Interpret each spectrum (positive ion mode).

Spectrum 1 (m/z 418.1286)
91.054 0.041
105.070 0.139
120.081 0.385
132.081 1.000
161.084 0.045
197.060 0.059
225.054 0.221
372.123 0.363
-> [M+H]+ of C24H19NO6, probably O=C(COc1ccc2c(c1)oc(=O)c1ccccc12)NC(Cc1ccccc1)C(=O)O. (p = 0.81). It comes off at 478 s.
Peak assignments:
91.054 C7H7+ benzyl/tropylium
105.070 C8H9+
120.081 C8H10N+ phenylalanine immonium
132.081 C9H10N+
197.060 C13H9O2+ (piece *c1ccc2c(c1)oc(=O)c1ccccc12)
225.054 C14H9O3+ (piece *COc1ccc2c(c1)oc(=O)c1ccccc12)
372.123 C23H18NO4+ loss of CH2O2
Chance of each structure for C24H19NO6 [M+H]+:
O=C(COc1ccc2c(c1)oc(=O)c1ccccc12)NC(Cc1ccccc1)C(=O)O: 0.81
something else: 0.19

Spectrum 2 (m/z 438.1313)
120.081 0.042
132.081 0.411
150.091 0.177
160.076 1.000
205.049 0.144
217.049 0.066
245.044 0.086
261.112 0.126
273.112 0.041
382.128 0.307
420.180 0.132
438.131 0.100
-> Formula candidates: C22H25KNO6+ 0.13. Fragments with one fitting formula: 150.091 C9H12NO+, 132.081 C9H10N+. It comes off at 478 s.

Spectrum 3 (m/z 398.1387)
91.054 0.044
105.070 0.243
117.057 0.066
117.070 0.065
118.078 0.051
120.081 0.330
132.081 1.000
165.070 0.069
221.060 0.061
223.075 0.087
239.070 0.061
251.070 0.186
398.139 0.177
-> Tentatively O=C(COc1ccc2c(-c3ccccc3)cc(=O)oc2c1)NCC(O)c1ccccc1 (C25H21NO5, [M+H-H2O]+). (p = 0.62). It comes off at 479 s.
Peak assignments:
91.054 C7H7+
105.070 C8H9+
117.070 C9H9+
120.081 C8H10N+
132.081 C9H10N+
165.070 C13H9+
221.060 C15H9O2+
223.075 C15H11O2+
239.070 C15H11O3+
251.070 C16H11O3+
398.139 C25H20NO4+ (precursor)
Chance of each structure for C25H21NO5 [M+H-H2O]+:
O=C(COc1ccc2c(-c3ccccc3)cc(=O)oc2c1)NCC(O)c1ccccc1: 0.62
something else: 0.38

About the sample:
Mass spectrometer: Q Exactive
Preparation in this study: Natural product library mixture, with and without UV exposure, analysed by LC-MS on a Q Exactive.
This injection: material: natural products mixture; treatment: no UV (control)
Project: NIH Natural products mixture exposed to UV light
